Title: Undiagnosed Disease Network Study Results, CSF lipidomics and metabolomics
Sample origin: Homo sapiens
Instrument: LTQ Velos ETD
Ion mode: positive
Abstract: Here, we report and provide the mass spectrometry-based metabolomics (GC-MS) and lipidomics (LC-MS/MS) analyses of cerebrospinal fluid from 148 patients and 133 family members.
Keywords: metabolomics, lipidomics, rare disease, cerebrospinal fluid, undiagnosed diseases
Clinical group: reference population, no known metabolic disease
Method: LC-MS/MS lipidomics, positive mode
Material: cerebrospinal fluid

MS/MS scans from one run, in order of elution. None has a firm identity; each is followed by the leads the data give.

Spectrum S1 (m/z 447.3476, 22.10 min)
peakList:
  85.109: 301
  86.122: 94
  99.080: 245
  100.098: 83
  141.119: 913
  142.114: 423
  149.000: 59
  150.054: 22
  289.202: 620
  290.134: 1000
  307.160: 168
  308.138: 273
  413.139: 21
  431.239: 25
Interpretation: Best ion formula, uncertain: C28H47O4+. Much of the strong signal is not assigned to this ion.

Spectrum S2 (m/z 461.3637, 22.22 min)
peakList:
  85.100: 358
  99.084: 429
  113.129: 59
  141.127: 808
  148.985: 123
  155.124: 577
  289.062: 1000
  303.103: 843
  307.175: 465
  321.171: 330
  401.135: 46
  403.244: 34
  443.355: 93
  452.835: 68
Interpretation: Best ion formula, uncertain: C29H49O4+. This scan alone may not settle the call. Much of the strong signal is not assigned to this ion.

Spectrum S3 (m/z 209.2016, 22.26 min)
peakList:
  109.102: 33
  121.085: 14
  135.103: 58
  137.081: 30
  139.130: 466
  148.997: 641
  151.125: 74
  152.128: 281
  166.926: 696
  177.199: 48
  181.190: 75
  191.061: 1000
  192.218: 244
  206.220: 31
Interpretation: Ion formula C13H25N2+; adduct and structure open. This scan alone may not settle the call. Much of the strong signal is not assigned to this ion.

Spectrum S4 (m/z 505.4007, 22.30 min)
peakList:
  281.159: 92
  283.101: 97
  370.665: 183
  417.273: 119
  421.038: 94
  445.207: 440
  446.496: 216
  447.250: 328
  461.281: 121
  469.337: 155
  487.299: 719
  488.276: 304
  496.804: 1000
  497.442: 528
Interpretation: Best ion formula, uncertain: C30H53N2O4+. This scan alone may not settle the call. Much of the strong signal is not assigned to this ion.

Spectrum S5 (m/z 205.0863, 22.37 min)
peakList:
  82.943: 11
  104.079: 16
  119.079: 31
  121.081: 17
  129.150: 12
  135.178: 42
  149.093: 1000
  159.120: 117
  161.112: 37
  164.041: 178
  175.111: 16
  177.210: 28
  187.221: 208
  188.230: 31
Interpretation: Best ion formula, uncertain: C12H13O3+. This scan alone may not settle the call. Much of the strong signal is not assigned to this ion.

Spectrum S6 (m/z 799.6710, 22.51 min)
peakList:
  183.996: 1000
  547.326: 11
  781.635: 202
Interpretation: Best ion formula, uncertain: C46H92N2O6P+. This scan alone may not settle the call.

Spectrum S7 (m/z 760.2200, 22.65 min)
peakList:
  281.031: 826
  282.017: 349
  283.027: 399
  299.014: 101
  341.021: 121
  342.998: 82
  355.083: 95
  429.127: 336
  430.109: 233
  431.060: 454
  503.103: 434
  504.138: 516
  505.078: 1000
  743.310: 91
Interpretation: Reads as siloxane background ion. This scan alone may not settle the call.

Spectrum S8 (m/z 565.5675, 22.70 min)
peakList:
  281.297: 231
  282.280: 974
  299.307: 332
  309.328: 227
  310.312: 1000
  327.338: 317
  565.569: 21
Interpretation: Likely N-[2-(hexadecanoylamino)ethyl]octadecanamide, CCCCCCCCCCCCCCCCCC(=O)NCCNC(=O)CCCCCCCCCCCCCCC or a close isomer (C36H72N2O2, [M+H]+). Class: Fatty Acyls.
Fragment ions: 281.297 = C18H37N2+ | 282.280 = C18H36NO+ | 299.307 = C18H39N2O+ | 309.328 = C20H41N2+ | 310.312 = C20H40NO+ | 327.338 = C20H43N2O+ | 565.569 = C36H73N2O2+ (precursor)
Candidates for C36H72N2O2 [M+H]+, with the chance of each: N-[2-(hexadecanoylamino)ethyl]octadecanamide, CCCCCCCCCCCCCCCCCC(=O)NCCNC(=O)CCCCCCCCCCCCCCC 73% | something else 27%
